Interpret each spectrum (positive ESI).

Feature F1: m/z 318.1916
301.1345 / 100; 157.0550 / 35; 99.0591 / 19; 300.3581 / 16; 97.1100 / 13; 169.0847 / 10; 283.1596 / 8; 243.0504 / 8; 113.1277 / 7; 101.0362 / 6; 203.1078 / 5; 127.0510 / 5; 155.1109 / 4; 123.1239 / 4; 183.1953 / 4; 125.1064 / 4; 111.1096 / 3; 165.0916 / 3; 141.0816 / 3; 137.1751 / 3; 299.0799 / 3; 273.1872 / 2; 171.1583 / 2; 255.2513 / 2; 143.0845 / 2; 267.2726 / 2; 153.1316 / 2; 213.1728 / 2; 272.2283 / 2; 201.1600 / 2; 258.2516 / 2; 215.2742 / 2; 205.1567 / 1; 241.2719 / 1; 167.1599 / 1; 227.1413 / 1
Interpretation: Ion formula C15H28NO6+; adduct and structure open. This scan alone may not settle the call. Some main peaks are unassigned, so the spectrum may be mixed. Observed at 8.7 min.

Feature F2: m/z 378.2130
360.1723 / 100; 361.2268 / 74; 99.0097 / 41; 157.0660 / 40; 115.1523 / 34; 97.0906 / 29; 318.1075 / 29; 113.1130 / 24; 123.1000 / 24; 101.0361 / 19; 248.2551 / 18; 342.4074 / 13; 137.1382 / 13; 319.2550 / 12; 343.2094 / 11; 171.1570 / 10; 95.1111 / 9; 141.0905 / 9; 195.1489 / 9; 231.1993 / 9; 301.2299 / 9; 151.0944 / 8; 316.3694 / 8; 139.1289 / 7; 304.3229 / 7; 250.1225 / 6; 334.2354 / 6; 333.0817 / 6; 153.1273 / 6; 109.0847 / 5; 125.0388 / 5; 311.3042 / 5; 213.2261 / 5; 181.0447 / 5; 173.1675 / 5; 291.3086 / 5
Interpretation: Tentative composition C17H32NO8+. This scan alone may not settle the call. Some main peaks are unassigned, so the spectrum may be mixed. Observed at 8.8 min.

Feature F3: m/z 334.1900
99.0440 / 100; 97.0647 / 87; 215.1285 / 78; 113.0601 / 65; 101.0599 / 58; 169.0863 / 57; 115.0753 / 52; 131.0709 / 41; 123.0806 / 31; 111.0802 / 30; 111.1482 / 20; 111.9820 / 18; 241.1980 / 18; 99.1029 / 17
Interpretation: Small ions: 131.0709 C6H11O3+, 123.0806 C8H11O+, 113.0601 C6H9O2+, 101.0599 C5H9O2+. Formula: undetermined. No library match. Observed at 8.8 min.

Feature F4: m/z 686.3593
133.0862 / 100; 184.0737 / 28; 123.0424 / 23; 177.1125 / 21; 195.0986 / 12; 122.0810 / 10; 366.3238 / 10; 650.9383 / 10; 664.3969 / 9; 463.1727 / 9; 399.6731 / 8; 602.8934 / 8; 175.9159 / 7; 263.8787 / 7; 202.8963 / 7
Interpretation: Small ions: 133.0862 C6H13O3+, 122.0810 C4H12NO3+. Possible markers: 133.0862 (polyethylene glycol unit). Formula: undetermined. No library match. Observed at 8.9 min.

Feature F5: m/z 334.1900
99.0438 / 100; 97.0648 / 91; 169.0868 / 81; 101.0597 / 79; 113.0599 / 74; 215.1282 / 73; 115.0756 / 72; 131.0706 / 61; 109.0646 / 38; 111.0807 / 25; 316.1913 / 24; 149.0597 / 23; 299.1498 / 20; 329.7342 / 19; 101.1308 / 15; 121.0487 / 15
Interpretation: Small ions: 169.0868 C9H13O3+, 131.0706 C6H11O3+, 115.0756 C6H11O2+, 113.0599 C6H9O2+, 111.0807 C7H11O+. Formula: undetermined. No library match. Observed at 9.0 min.

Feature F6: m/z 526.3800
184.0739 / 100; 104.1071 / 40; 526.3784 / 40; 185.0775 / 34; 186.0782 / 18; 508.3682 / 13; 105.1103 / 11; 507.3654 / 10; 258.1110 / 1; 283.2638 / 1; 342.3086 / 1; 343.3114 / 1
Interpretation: Tentative composition C26H55NO7P+. What was isolated is the M+2 isotope of that ion. Estimated probability 0.72. Observed at 9.1 min.

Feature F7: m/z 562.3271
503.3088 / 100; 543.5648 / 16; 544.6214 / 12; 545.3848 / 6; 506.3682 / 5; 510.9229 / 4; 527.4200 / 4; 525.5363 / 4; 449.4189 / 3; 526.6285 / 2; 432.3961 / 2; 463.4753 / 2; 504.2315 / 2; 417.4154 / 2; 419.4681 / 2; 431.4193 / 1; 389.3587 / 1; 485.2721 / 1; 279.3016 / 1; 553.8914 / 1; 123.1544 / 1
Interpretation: Ion formula C26H54KNO7P+; adduct and structure open. This scan alone may not settle the call. Observed at 9.2 min.

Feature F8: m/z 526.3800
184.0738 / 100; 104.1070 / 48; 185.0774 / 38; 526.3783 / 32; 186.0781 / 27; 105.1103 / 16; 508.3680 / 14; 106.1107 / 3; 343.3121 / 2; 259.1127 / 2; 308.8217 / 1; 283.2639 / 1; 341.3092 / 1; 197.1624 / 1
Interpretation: Tentative composition C26H55NO7P+. What was isolated is the M+2 isotope of that ion. Estimated probability 0.86. Observed at 9.2 min.

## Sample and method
Organism or sample type: Homo sapiens
Acquired on: LTQ Velos ETD
Method: LC-MS/MS lipidomics positive mode
Material: blood plasma
Clinical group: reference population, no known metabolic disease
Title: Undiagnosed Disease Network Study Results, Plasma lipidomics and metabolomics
